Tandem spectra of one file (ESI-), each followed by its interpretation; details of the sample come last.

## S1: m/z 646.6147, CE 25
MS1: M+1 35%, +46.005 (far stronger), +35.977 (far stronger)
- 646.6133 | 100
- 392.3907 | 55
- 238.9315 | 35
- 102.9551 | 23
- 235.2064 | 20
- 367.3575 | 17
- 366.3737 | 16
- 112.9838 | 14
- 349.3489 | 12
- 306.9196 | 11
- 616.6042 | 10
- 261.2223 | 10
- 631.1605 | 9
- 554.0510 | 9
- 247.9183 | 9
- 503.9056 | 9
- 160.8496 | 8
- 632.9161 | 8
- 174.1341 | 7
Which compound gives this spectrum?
Tentatively the lipid Cer 42:2;O2 (C42H81NO3, [M-H]-). RT = 13.2 min

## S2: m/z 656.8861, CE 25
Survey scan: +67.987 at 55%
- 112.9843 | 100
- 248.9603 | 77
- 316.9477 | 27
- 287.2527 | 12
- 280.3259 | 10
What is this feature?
Reads as inorganic or metal-containing ion. RT = 13.2 min

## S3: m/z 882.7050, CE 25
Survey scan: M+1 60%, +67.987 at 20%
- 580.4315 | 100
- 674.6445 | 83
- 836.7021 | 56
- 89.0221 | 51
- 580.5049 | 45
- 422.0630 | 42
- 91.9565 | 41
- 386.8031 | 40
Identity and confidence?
Tentative composition C51H96NO10-. RT = 13.2 min

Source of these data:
Acquired on: Thermo Q Exactive Orbitrap
Study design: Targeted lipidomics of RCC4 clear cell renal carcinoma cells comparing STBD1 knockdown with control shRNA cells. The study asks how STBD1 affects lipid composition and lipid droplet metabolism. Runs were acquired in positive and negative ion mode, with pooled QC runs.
Run type: pooled QC
Method: negative ion mode
This injection: sample source: Renal cancer cells (RCC4) Factor Value[Ion; chromatography: Reversed phase; ACQUITY UPLC CSH C18 (150 x 2.1mm,1.7um)
Study: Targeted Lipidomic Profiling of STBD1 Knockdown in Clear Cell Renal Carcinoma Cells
